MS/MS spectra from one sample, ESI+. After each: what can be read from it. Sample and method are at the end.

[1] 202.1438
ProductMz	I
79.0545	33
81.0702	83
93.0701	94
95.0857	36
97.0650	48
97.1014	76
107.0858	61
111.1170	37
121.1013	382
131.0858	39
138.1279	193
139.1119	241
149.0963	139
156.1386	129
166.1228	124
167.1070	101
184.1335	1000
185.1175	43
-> [M+H]+ of C10H19NO3; best candidate, uncertain: 10-amino-10-oxodecanoic acid, NC(=O)CCCCCCCCC(=O)O. (p = 0.62). RT = 4.8 min.
Ranked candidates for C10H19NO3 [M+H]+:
- 10-amino-10-oxodecanoic acid, NC(=O)CCCCCCCCC(=O)O: 0.62
- 8-amino-3,6-dimethyl-8-oxooctanoic acid, CC(CCC(C)CC(=O)O)CC(N)=O: 0.08
- not listed: 0.30
Fragment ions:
- 185.1175 C10H17O3+ loss of NH3
- 184.1335 C10H18NO2+ loss of H2O
- 167.1070 C10H15O2+ loss of H2O + NH3
- 166.1228 C10H16NO+ loss of 2 H2O
- 156.1386 C9H18NO+ loss of CH2O2
- 149.0963 C10H13O+ loss of 2 H2O + NH3
- 139.1119 C9H15O+ loss of CH5NO2
- 138.1279 C9H16N+ loss of CH2O2 + H2O
- 121.1013 C9H13+ loss of CH7NO3
- 107.0858 C8H11+ loss of C2H9NO3
- 97.1014 C7H13+
- 97.0650 C6H9O+
- 93.0701 C7H9+
- 81.0702 C6H9+

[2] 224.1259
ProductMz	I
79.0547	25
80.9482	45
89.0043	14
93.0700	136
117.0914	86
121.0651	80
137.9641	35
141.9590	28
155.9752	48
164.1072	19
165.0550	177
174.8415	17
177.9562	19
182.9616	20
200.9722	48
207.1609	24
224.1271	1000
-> Composition C10H19NNaO3+; not identified further. This ion alone may not settle the call. RT = 4.9 min

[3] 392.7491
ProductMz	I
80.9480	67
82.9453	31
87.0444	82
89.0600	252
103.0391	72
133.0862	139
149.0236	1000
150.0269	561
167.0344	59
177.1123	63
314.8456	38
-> By mass alone: 133.0862 C6H13O3+, 103.0391 C4H7O3+, 89.0600 C4H9O2+, 87.0444 C4H7O2+. Possible markers: 89.0600 (polyethylene glycol unit). RT = 4.9 min

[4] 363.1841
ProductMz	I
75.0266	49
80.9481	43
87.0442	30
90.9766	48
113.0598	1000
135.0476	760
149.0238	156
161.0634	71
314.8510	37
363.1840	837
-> By mass alone: 113.0598 C6H9O2+. Formula candidates: C17H31O6S+ (score 0.21, explains 74%). RT = 5.1 min

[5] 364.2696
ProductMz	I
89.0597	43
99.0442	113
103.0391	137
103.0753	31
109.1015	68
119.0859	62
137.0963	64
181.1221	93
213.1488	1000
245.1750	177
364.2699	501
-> By mass alone: 137.0963 C9H13O+, 119.0859 C9H11+, 109.1015 C8H13+, 103.0391 C4H7O3+, 99.0442 C5H7O2+. Formula candidates: C18H38NO6+ (score 0.34, explains 74%). RT = 5.2 min

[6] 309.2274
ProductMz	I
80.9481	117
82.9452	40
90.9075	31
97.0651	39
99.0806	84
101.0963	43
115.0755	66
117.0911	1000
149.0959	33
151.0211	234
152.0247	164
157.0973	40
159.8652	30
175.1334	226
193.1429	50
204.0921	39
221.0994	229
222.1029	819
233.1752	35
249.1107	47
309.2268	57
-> Ion C15H33O6+, likely [M+H]+ of C15H32O6; structure open. RT = 5.2 min

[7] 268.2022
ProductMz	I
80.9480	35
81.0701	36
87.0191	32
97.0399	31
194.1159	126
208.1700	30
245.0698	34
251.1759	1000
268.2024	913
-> Ion formula probably C14H26N3O2+. (p = 0.81). RT = 5.3 min.
Fragment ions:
- 268.2024 C14H26N3O2+ precursor
- 251.1759 C14H23N2O2+ loss of NH3

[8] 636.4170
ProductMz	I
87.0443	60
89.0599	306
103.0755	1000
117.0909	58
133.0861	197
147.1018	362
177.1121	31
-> Ion C28H62NO14+, likely [M+NH4]+ of C28H58O14; structure open. (p = 0.87). RT = 5.3 min.
Ranked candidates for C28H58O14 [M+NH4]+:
- COCCOCCOCCOCCOCCOCCOCCOCCOCCOCCOCCOCCOCCOC: 0.49
- not listed: 0.51
Fragment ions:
- 147.1018 C7H15O3+
- 133.0861 C6H13O3+
- 117.0909 C6H13O2+
- 103.0755 C5H11O2+
- 89.0599 C4H9O2+
- 87.0443 C4H7O2+

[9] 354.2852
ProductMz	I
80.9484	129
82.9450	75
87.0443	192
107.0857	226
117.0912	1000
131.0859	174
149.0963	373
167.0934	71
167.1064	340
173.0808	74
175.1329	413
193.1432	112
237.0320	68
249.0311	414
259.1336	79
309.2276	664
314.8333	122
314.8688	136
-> Losses from the precursor: C2H7N to 309.2276. By mass alone: 167.0934 C7H11N4O+, 149.0963 C10H13O+, 131.0859 C10H11+, 117.0912 C6H13O2+, 107.0857 C8H11+, 87.0443 C4H7O2+. RT = 5.3 min

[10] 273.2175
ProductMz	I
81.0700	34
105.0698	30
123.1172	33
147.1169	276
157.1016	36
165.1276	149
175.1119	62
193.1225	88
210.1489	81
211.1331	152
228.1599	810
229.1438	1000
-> Losses from the precursor: C2H7N to 228.1599. By mass alone: 165.1276 C11H17O+. RT = 5.4 min

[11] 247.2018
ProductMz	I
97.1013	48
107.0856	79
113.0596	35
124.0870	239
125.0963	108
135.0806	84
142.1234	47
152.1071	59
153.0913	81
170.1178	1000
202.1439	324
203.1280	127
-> Ion formula probably C12H27N2O3+. (p = 0.63). RT = 5.4 min.
Fragment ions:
- 202.1439 C10H20NO3+ loss of C2H7N
- 170.1178 C9H16NO2+ loss of C3H11NO
- 152.1071 C9H14NO+ loss of C3H13NO2
- 142.1234 C8H16NO+
- 135.0806 C9H11O+
- 125.0963 C8H13O+
- 107.0856 C8H11+
- 97.1013 C7H13+

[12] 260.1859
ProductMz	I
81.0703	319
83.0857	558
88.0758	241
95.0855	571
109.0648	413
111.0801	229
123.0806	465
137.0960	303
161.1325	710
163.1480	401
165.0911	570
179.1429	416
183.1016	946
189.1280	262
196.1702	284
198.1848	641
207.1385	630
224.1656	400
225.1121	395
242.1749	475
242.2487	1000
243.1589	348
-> Composition C13H26NO4+; not identified further. (p = 1.00). RT = 5.4 min.
Fragment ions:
- 243.1589 C13H23O4+ loss of NH3
- 242.1749 C13H24NO3+ loss of H2O
- 224.1656 C13H22NO2+ loss of 2 H2O
- 207.1385 C13H19O2+ loss of 2 H2O + NH3
- 198.1848 C12H24NO+ loss of CH2O3
- 196.1702 C12H22NO+ loss of CH2O2 + H2O
- 189.1280 C13H17O+ loss of H9NO3
- 183.1016 C10H15O3+ loss of C3H11NO
- 179.1429 C12H19O+ loss of CH7NO3
- 165.0911 C10H13O2+ loss of C3H13NO2
- 163.1480 C12H19+ loss of CH7NO4
- 161.1325 C12H17+ loss of CH9NO4
- 137.0960 C9H13O+
- 123.0806 C8H11O+
- 111.0801 C7H11O+
- 109.0648 C7H9O+
- 95.0855 C7H11+
- 83.0857 C6H11+
- 81.0703 C6H9+

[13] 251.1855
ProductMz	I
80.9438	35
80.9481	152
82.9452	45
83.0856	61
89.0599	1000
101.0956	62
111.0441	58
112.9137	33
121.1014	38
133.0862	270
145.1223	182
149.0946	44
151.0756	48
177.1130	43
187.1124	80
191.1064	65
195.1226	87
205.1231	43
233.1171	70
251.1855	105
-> [M+H]+ of C12H26O5; best candidate, uncertain: Tetraethyleneglycol monobutyl ether, CCCCOCCOCCOCCOCCO. Class: Organooxygen compounds. (p = 0.68). RT = 5.5 min.
Ranked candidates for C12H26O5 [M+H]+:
- Tetraethyleneglycol monobutyl ether, CCCCOCCOCCOCCOCCO: 0.68
- not listed: 0.32
Fragment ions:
- 251.1855 C12H27O5+ precursor
- 195.1226 C8H19O5+ loss of C4H8
- 177.1130 C8H17O4+ loss of C4H10O
- 145.1223 C8H17O2+
- 133.0862 C6H13O3+
- 111.0441 C6H7O2+
- 101.0956 C6H13O+
- 89.0599 C4H9O2+
- 83.0856 C6H11+

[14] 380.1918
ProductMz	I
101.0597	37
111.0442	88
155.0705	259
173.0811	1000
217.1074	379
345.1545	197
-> Likely O=C(O)CCCCC(=O)OCCOCCOC(=O)CCCCC(=O)O (C16H26O9, [M+NH4]+). Class: Carboxylic acids and derivatives. (p = 0.79). RT = 5.5 min.
Ranked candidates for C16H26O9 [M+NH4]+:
- O=C(O)CCCCC(=O)OCCOCCOC(=O)CCCCC(=O)O: 0.79
- not listed: 0.21
Fragment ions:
- 345.1545 C16H25O8+ loss of H2O + NH3
- 217.1074 C10H17O5+ (piece *CCOCCOC(=O)CCCCC(=O)O)
- 173.0811 C8H13O4+ (piece *CCOC(=O)CCCCC(=O)O)
- 155.0705 C8H11O3+
- 111.0442 C6H7O2+

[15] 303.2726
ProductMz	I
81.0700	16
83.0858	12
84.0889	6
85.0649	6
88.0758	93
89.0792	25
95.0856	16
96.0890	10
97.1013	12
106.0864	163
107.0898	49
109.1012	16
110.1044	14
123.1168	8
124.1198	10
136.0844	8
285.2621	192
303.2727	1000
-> Composition C17H36NO3+; not identified further. The selected precursor is its M+1 isotope peak. RT = 5.6 min

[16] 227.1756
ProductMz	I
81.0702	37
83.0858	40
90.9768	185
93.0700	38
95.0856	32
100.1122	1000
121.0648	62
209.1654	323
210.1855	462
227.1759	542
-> [M+H]+ of C12H22N2O2; best candidate, uncertain: 1,8-diazacyclotetradecane-2,7-dione, O=C1CCCCC(=O)NCCCCCCN1. (p = 0.61). RT = 5.8 min.
Ranked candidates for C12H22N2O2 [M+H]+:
- 1,8-diazacyclotetradecane-2,7-dione, O=C1CCCCC(=O)NCCCCCCN1: 0.61
- not listed: 0.39
Fragment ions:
- 227.1759 C12H23N2O2+ precursor
- 209.1654 C12H21N2O+ loss of H2O
- 121.0648 C8H9O+
- 100.1122 C6H14N+
- 83.0858 C6H11+

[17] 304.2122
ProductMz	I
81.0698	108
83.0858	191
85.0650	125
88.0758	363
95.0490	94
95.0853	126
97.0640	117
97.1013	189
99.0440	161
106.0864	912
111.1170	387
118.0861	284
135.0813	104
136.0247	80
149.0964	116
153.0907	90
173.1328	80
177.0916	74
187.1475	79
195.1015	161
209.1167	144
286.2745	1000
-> Ion formula probably C15H30NO5+. (p = 0.67). RT = 6.2 min.
Fragment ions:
- 209.1167 C12H17O3+ loss of C3H13NO2
- 187.1475 C14H19+
- 173.1328 C13H17+
- 153.0907 C9H13O2+
- 149.0964 C10H13O+
- 135.0813 C9H11O+
- 111.1170 C8H15+
- 99.0440 C5H7O2+
- 97.1013 C7H13+
- 97.0640 C6H9O+
- 95.0853 C7H11+
- 95.0490 C6H7O+
- 85.0650 C5H9O+
- 83.0858 C6H11+
- 81.0698 C6H9+

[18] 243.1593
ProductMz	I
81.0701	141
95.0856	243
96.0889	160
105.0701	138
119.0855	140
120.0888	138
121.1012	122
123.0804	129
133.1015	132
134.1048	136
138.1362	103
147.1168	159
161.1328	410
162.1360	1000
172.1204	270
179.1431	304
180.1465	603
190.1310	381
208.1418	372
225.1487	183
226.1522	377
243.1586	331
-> Composition C13H23O4+; not identified further. Much of the strong signal is not assigned to this ion. RT = 6.3 min

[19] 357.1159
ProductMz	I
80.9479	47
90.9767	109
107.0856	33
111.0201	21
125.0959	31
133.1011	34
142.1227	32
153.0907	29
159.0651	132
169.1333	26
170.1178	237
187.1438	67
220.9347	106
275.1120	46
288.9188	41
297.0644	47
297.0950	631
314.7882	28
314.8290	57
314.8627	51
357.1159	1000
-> Losses from the precursor: C2H4O2 to 297.0950. By mass alone: 170.1178 C9H16NO2+, 142.1227 C8H16NO+, 133.1011 C10H13+, 107.0856 C8H11+. RT = 6.3 min

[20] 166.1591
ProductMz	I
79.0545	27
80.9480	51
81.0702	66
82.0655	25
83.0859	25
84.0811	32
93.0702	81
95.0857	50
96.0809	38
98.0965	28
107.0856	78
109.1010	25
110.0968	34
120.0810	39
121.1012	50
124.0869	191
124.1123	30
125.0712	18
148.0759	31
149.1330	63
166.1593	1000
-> Composition C11H20N+; not identified further. (p = 0.99). RT = 6.5 min.
Fragment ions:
- 166.1593 C11H20N+ precursor
- 149.1330 C11H17+ loss of NH3
- 124.1123 C8H14N+ loss of C3H6
- 121.1012 C9H13+ loss of C2H7N
- 110.0968 C7H12N+ loss of C4H8
- 109.1010 C8H13+ loss of C3H7N
- 107.0856 C8H11+ loss of C3H9N
- 98.0965 C6H12N+ loss of C5H8
- 96.0809 C6H10N+ loss of C5H10
- 95.0857 C7H11+ loss of C4H9N
- 93.0702 C7H9+ loss of C4H11N
- 84.0811 C5H10N+ loss of C6H10
- 83.0859 C6H11+ loss of C5H9N
- 82.0655 C5H8N+ loss of C6H12
- 81.0702 C6H9+ loss of C5H11N
- 79.0545 C6H7+ loss of C5H13N

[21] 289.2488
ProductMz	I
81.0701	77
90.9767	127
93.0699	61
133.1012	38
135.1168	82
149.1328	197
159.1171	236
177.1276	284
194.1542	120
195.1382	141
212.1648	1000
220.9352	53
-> By mass alone: 81.0701 C6H9+. Formula candidates: C15H33N2O3+ (score 0.17, explains 64%). RT = 6.6 min

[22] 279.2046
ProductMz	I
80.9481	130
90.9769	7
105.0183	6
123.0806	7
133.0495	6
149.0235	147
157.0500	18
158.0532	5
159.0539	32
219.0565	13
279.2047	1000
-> Composition C14H28N2NaO2+; not identified further. This ion alone may not settle the call. RT = 6.7 min

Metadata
Source given for the study: Ocean Environmental Samples
Acquired on: Q Exactive
Method: Q Exactive
Data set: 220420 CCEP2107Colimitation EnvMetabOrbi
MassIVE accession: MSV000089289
